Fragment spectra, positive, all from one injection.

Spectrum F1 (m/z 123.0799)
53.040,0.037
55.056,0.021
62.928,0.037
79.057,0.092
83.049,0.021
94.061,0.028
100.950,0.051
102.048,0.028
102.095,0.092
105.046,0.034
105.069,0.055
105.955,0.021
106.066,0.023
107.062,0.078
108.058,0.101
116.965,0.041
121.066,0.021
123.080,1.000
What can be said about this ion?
Likely formula C8H10O ([M+H]+, ion C8H11O+). Retention 938 s.

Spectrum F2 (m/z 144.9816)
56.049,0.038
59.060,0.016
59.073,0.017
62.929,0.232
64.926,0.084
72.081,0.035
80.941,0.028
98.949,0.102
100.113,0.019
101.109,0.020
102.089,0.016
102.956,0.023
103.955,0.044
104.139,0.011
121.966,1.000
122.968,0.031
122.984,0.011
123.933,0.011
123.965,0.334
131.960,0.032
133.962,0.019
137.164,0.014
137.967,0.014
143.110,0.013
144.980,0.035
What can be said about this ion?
Reads as inorganic or metal-containing ion. Confidence 0.80. Retention 955 s.

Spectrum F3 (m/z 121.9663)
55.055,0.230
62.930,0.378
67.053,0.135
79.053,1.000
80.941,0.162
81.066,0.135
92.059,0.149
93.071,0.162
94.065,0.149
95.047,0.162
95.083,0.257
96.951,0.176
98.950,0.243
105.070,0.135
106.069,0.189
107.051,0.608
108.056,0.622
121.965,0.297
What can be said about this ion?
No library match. No confident formula. Retention 924 s.

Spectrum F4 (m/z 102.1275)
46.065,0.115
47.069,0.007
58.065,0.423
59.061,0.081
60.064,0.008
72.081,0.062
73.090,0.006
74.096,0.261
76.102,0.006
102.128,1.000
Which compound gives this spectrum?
Likely Triethylamine, CCN(CC)CC (C6H15N, [M+H]+). Confidence 0.82. Retention 924 s.
Possible structures for C6H15N [M+H]+ (probability): Triethylamine, CCN(CC)CC (0.82); something else (0.18)
Annotated peaks: 102.128 = C6H16N+ (precursor); 74.096 = C4H12N+ (C2H4 lost); 72.081 = C4H10N+ (C2H6 lost); 58.065 = C3H8N+ (C3H8 lost); 46.065 = C2H8N+ (C4H8 lost)

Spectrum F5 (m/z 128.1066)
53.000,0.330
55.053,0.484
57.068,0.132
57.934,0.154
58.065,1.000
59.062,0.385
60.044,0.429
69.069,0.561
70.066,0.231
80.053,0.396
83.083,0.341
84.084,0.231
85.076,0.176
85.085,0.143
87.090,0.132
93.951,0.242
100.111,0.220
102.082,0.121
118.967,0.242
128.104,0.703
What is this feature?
Ion formula C7H14NO+; adduct and structure open. A better scan would help confirm this. Retention 887 s.

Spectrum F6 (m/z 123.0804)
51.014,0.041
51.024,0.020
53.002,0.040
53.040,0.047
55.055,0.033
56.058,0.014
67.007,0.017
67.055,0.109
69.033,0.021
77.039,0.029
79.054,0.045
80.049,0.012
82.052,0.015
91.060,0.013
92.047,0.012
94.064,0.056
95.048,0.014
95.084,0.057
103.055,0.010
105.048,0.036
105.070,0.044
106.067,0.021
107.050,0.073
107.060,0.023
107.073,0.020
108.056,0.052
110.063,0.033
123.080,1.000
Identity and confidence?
Ion formula C8H11O+; adduct and structure open. Retention 960 s.

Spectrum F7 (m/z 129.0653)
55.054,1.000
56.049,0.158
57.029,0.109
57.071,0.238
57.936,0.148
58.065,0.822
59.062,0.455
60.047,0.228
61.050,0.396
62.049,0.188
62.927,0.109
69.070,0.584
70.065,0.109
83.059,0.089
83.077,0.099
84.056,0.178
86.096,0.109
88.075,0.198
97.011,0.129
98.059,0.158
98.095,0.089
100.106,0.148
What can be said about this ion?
Ion formula C5H9N2O2+; adduct and structure open. A better scan would help confirm this. Retention 888 s.

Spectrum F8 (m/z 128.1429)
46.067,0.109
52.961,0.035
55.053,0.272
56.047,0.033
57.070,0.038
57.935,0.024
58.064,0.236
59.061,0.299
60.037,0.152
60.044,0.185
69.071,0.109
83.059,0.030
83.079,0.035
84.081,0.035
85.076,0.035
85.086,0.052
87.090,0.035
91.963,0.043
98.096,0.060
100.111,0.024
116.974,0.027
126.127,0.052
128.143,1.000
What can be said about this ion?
Ion formula C8H18N+; adduct and structure open. A better scan would help confirm this. Retention 888 s.

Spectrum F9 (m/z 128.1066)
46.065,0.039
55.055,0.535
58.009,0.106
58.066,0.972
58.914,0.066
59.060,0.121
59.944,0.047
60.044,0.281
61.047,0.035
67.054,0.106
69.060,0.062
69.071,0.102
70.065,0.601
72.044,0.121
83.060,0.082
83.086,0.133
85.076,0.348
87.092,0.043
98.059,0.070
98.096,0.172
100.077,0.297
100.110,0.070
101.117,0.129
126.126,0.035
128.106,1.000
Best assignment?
Likely formula C7H13NO ([M+H]+, ion C7H14NO+). Confidence 0.82. Retention 959 s.
Annotated peaks: 128.106 = C7H14NO+ (precursor); 98.096 = C6H12N+ (CH2O lost); 98.059 = C5H8NO+ (C2H6 lost); 83.086 = C6H11+ (CH3NO lost); 72.044 = C3H6NO+ (C4H8 lost); 70.065 = C4H8N+ (C3H6O lost); 69.071 = C5H9+ (C2H5NO lost); 67.054 = C5H7+ (C2H7NO lost); 60.044 = C2H6NO+ (C5H8 lost); 58.066 = C3H8N+ (C4H6O lost); 46.065 = C2H8N+ (C5H6O lost)

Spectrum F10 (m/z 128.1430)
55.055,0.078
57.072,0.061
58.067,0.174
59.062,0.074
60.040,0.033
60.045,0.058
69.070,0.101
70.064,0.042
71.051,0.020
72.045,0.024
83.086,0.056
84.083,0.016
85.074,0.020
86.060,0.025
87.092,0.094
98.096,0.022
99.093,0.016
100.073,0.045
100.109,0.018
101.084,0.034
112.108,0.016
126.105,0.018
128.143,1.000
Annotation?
Ion formula C8H18N+; adduct and structure open. A better scan would help confirm this. Retention 948 s.

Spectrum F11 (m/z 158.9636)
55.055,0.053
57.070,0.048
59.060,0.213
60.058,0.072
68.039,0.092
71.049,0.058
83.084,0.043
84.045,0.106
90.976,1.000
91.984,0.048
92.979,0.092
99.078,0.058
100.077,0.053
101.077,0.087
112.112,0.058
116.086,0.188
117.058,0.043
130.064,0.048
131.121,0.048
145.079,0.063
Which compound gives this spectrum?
Reads as inorganic or metal-containing ion. A better scan would help confirm this. Confidence 0.75. Retention 960 s.

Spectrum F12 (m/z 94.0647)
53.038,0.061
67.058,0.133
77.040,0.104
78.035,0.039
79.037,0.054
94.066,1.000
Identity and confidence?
Ion formula C6H8N+; adduct and structure open. A better scan would help confirm this. Retention 939 s.

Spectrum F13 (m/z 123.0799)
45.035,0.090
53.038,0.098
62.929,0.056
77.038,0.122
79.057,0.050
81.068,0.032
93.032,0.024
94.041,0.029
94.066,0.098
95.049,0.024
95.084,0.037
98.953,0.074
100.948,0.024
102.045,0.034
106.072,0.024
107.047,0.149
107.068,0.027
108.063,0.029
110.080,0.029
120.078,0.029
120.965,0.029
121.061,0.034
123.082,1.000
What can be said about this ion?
Likely formula C8H10O ([M+H]+, ion C8H11O+). Retention 889 s.

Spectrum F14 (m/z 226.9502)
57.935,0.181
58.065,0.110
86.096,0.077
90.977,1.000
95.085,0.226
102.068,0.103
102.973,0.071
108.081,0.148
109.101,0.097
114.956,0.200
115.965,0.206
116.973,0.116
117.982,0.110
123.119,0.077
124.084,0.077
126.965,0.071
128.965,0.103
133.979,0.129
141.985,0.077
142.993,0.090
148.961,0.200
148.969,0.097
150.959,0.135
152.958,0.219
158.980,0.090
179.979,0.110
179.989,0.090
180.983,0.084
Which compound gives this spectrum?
Reads as inorganic or metal-containing ion. Confidence 0.65. Retention 949 s.

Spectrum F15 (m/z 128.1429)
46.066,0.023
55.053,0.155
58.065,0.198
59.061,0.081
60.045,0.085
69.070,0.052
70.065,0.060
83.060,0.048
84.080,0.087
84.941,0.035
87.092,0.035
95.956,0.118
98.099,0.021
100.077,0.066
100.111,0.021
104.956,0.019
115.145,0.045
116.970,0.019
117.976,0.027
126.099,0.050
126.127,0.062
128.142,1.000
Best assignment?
Ion formula C8H18N+; adduct and structure open. A better scan would help confirm this. Retention 924 s.

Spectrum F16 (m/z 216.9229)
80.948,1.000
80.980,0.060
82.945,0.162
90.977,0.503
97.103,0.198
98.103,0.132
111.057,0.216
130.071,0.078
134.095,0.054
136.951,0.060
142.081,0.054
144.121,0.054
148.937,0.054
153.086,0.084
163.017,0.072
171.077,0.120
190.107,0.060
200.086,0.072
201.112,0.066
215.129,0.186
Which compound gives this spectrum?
Likely salt cluster ion: C2O2ClF3Na3+. A better scan would help confirm this. Confidence 0.95. Retention 960 s.

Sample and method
Organism: Dictyotales
Instrument: UHPLC-ESI-MS qTof
Preparation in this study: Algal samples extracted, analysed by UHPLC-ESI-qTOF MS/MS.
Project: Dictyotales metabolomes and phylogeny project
